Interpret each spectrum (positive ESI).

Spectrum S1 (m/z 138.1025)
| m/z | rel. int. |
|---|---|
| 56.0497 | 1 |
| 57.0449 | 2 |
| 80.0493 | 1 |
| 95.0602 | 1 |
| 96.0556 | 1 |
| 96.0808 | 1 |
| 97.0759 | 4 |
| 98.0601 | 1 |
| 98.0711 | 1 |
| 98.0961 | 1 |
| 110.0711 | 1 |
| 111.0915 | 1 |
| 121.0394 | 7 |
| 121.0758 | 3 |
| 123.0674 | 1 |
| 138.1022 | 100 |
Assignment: Composition C7H12N3+; not identified further. Confidence 1.00. Elutes at 12.1 min.
Annotated peaks: m/z 56.0497 C3H6N+ (C4H6N2 lost); m/z 57.0449 C2H5N2+ (C5H7N lost); m/z 80.0493 C5H6N+ (C2H6N2 lost); m/z 95.0602 C5H7N2+ (C2H5N lost); m/z 96.0556 C4H6N3+ (C3H6 lost); m/z 96.0808 C6H10N+ (CH2N2 lost); m/z 97.0759 C5H9N2+ (C2H3N lost); m/z 98.0711 C4H8N3+ (C3H4 lost); m/z 98.0961 C6H12N+ (CN2 lost); m/z 110.0711 C5H8N3+ (C2H4 lost); m/z 111.0915 C6H11N2+ (HCN lost); m/z 121.0758 C7H9N2+ (NH3 lost); m/z 138.1022 C7H12N3+ (precursor)

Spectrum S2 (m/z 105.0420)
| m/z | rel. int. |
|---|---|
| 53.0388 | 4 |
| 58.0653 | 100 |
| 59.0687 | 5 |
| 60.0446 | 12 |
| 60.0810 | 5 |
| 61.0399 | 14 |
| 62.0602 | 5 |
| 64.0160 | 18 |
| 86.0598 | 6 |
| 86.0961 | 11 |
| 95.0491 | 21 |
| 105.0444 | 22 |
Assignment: Small ions: 60.0446 C2H6NO+. Elutes at 7.0 min.

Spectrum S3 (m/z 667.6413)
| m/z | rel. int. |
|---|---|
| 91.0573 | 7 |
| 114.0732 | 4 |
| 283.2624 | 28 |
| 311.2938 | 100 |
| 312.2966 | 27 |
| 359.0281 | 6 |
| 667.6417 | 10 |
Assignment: Composition C42H84NO4+; not identified further. The selected precursor is its M+1 isotope peak. Confidence 0.92. Elutes at 9.5 min.

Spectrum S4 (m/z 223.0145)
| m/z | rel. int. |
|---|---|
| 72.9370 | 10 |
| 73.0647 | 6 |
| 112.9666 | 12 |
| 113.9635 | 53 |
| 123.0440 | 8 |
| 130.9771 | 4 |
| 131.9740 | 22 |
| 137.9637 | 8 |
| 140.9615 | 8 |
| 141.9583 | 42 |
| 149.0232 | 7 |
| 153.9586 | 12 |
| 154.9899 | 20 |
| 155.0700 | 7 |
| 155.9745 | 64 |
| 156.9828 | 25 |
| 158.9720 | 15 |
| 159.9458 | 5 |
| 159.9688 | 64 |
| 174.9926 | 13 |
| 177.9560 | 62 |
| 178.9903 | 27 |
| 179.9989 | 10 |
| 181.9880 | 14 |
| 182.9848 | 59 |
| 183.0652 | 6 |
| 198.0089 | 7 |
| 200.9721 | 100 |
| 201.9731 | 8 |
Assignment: Likely inorganic or metal-containing ion. Confidence 0.80. Elutes at 7.7 min.

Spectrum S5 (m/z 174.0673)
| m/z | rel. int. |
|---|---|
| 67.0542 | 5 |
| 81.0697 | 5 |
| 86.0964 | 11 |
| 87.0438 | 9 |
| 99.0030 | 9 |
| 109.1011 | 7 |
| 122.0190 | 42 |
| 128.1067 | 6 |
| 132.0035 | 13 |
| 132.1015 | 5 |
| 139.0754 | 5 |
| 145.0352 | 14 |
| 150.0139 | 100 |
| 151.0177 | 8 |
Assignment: Small ions: 109.1011 C8H13+, 86.0964 C5H12N+. Elutes at 5.9 min.

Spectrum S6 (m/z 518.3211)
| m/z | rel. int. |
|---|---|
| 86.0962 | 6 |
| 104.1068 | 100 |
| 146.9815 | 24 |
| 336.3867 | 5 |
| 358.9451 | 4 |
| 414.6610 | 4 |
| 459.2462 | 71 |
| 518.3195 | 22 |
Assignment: Probably LPC 16:0, C24H50NO7P, as [M+Na]+. Confidence 0.73. Elutes at 6.5 min.
Annotated peaks: m/z 86.0962 C5H12N+; m/z 104.1068 C5H14NO+; m/z 146.9815 C2H5NaO4P+; m/z 459.2462 C21H41NaO7P+ (C3H9N lost); m/z 518.3195 C24H50NNaO7P+ (precursor)

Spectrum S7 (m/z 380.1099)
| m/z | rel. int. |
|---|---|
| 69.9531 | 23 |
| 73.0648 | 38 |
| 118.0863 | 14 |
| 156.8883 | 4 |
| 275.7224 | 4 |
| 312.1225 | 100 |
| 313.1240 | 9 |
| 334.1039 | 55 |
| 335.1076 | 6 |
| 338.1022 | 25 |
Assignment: C19H19NNaO6+; most likely C19H19NO6 as [M+Na]+. No structure assigned. This ion alone may not settle the call. Confidence 0.82. Elutes at 4.5 min.
Annotated peaks: m/z 73.0648 C4H9O+; m/z 118.0863 C5H12NO2+; m/z 312.1225 C18H18NO4+ (CHNaO2 lost); m/z 334.1039 C18H17NNaO4+ (CH2O2 lost); m/z 338.1022 C19H16NO5+ (H3NaO lost)

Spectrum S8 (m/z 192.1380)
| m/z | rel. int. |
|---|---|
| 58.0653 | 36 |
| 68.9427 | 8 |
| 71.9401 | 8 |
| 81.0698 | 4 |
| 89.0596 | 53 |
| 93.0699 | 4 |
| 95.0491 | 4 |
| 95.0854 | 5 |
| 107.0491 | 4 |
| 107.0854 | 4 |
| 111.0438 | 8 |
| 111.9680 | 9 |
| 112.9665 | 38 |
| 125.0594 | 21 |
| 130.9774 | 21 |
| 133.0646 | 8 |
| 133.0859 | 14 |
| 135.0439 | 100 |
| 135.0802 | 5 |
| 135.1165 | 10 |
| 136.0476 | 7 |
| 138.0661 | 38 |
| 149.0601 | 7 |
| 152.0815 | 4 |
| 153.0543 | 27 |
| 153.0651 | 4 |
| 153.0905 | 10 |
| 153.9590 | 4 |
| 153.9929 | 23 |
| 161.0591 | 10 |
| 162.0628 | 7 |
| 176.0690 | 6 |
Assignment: Ion formula probably C12H18NO+. Some main peaks are unassigned, so the spectrum may be mixed. Elutes at 8.0 min.

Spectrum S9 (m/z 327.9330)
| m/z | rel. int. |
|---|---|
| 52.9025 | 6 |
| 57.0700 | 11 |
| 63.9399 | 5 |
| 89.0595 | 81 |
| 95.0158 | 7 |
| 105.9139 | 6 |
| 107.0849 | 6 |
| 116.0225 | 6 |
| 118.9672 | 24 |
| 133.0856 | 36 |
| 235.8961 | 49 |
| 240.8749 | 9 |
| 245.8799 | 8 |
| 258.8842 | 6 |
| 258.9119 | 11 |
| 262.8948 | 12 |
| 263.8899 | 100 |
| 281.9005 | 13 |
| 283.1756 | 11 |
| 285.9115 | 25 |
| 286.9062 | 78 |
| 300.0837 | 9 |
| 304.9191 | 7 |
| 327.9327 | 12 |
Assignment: Small ions: 107.0849 C8H11+, 89.0595 C4H9O2+, 57.0700 C4H9+. Possible markers: 89.0595 (polyethylene glycol unit). Elutes at 7.9 min.

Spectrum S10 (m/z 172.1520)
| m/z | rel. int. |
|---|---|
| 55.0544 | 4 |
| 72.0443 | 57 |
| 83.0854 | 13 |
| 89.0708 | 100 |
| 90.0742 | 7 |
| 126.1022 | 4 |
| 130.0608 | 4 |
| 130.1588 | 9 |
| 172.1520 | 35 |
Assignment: C9H19N2O+; most likely C9H18N2O as [M+H]+. No structure assigned. The selected precursor is its M+1 isotope peak. Confidence 0.80. Elutes at 9.7 min.

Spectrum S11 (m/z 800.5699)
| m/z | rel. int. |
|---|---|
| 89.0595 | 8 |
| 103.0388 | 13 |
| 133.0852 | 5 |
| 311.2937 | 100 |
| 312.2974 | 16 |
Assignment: Likely CCCCCCCCCCCCCCCCCC(=O)OCCOCCOCCOCCOCCOCCOCCOCCOCCOCCOCC(=O)O or a close isomer (C40H78O14, [M+NH4]+). Class: Carboxylic acids and derivatives. Confidence 0.74. Elutes at 8.8 min.
Annotated peaks: m/z 89.0595 C4H9O2+; m/z 103.0388 C4H7O3+; m/z 133.0852 C6H13O3+; m/z 311.2937 C20H39O2+
Chance of each structure for C40H78O14 [M+NH4]+: 0.74 CCCCCCCCCCCCCCCCCC(=O)OCCOCCOCCOCCOCCOCCOCCOCCOCCOCCOCC(=O)O; 0.26 something else

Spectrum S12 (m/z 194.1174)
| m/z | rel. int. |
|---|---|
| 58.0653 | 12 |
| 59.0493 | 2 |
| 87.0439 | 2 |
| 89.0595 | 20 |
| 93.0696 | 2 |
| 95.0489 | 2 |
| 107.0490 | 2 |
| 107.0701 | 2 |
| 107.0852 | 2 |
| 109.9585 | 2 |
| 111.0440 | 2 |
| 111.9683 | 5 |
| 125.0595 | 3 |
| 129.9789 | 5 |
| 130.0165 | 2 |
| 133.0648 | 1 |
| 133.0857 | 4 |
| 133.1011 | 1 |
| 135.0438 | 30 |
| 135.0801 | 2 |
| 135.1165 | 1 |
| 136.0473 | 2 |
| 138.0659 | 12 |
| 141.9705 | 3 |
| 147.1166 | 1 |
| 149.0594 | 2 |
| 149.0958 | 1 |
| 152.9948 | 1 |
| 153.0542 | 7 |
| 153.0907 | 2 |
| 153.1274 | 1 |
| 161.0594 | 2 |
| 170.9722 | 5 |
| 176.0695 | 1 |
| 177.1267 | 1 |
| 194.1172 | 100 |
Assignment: C11H16NO2+; most likely C11H15NO2 as [M+H]+. No structure assigned. Confidence 0.84. Elutes at 3.9 min.
Annotated peaks: m/z 58.0653 C3H8N+ (C8H8O2 lost); m/z 59.0493 C3H7O+ (C8H9NO lost); m/z 87.0439 C4H7O2+ (C7H9N lost); m/z 93.0696 C7H9+ (C4H7NO2 lost); m/z 95.0489 C6H7O+ (C5H9NO lost); m/z 107.0490 C7H7O+ (C4H9NO lost); m/z 107.0852 C8H11+ (C3H5NO2 lost); m/z 111.0440 C6H7O2+ (C5H9N lost); m/z 125.0595 C7H9O2+ (C4H7N lost); m/z 133.0648 C9H9O+ (C2H7NO lost); m/z 133.1011 C10H13+ (CH3NO2 lost); m/z 135.0438 C8H7O2+ (C3H9N lost); m/z 135.0801 C9H11O+ (C2H5NO lost); m/z 135.1165 C10H15+ (CHNO2 lost); m/z 149.0594 C9H9O2+ (C2H7N lost); m/z 149.0958 C10H13O+ (CH3NO lost); m/z 153.0907 C9H13O2+ (C2H3N lost); m/z 194.1172 C11H16NO2+ (precursor)
Chance of each structure for C11H15NO2 [M+H]+: 0.14 4-[2-(methylamino)propyl]benzoic acid, CNC(C)Cc1ccc(C(=O)O)cc1; 0.86 something else

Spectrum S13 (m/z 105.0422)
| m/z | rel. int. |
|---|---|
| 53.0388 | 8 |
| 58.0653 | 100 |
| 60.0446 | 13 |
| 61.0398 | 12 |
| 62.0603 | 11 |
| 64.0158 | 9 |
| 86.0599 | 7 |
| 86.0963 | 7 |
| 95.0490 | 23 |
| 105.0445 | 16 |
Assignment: Small ions: 60.0446 C2H6NO+, 53.0388 C4H5+. Elutes at 4.9 min.

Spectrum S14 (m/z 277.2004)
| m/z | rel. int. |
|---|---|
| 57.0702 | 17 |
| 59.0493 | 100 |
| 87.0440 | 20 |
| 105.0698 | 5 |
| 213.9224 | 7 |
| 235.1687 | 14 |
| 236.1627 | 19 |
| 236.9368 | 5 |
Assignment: Ion formula probably C14H29O5+. Confidence 0.66. Elutes at 5.9 min.
Annotated peaks: m/z 57.0702 C4H9+; m/z 59.0493 C3H7O+; m/z 87.0440 C4H7O2+ (C10H22O3 lost); m/z 105.0698 C8H9+ (C6H20O5 lost)

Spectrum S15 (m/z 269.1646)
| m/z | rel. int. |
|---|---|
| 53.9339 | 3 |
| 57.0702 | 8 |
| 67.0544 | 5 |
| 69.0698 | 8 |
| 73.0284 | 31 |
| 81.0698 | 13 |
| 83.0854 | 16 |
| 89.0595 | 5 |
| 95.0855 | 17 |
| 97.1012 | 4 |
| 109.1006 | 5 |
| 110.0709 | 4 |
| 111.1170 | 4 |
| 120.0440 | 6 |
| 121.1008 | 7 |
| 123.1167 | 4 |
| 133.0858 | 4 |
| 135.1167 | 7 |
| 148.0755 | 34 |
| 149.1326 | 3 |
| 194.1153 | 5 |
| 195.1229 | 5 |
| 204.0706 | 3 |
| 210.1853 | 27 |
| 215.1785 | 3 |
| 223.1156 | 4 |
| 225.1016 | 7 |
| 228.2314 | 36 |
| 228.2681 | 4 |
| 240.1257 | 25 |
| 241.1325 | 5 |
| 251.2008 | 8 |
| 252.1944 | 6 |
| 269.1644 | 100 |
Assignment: Mass differences fit C2H4 to 241.1325. Small ions: 149.1326 C11H17+, 135.1167 C10H15+, 123.1167 C9H15+, 121.1008 C9H13+, 109.1006 C8H13+, 97.1012 C7H13+, 95.0855 C7H11+, 83.0854 C6H11+, 81.0698 C6H9+, 69.0698 C5H9+, 67.0544 C5H7+, 57.0702 C4H9+. Elutes at 9.8 min.

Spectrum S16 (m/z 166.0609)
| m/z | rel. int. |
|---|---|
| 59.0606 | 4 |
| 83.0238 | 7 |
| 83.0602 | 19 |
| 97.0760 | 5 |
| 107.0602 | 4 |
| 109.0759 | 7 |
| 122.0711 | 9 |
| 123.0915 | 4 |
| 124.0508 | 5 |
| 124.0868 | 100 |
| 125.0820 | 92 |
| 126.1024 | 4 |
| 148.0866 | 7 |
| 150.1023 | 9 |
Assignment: Small ions: 124.0508 C5H6N3O+, 122.0711 C6H8N3+, 83.0602 C4H7N2+, 83.0238 C3H3N2O+. Elutes at 10.5 min.

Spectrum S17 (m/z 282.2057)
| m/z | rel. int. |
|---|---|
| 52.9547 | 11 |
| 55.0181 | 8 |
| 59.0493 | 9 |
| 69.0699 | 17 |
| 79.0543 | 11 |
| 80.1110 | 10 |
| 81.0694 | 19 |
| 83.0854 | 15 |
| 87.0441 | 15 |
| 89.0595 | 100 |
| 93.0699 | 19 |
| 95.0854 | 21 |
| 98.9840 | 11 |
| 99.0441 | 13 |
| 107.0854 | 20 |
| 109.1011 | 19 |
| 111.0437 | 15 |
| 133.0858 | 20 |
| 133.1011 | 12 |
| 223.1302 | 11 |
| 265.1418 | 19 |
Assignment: Ion formula probably C16H28NO3+. Confidence 0.82. Elutes at 5.1 min.
Annotated peaks: m/z 55.0181 C3H3O+; m/z 59.0493 C3H7O+; m/z 69.0699 C5H9+; m/z 79.0543 C6H7+; m/z 81.0694 C6H9+; m/z 83.0854 C6H11+ (C10H17NO3 lost); m/z 87.0441 C4H7O2+ (C12H21NO lost); m/z 93.0699 C7H9+ (C9H19NO3 lost); m/z 95.0854 C7H11+ (C9H17NO3 lost); m/z 99.0441 C5H7O2+ (C11H21NO lost); m/z 107.0854 C8H11+ (C8H17NO3 lost); m/z 109.1011 C8H13+ (C8H15NO3 lost); m/z 111.0437 C6H7O2+ (C10H21NO lost); m/z 133.1011 C10H13+ (C6H15NO3 lost)

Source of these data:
Instrument: Q Exactive
Study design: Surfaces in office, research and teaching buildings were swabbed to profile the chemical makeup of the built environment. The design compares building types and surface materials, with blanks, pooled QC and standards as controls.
Method: C18 positive ESI Q Exactive Plus
Run type: blank
Dataset: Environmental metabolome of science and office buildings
Keywords: built environment
Repository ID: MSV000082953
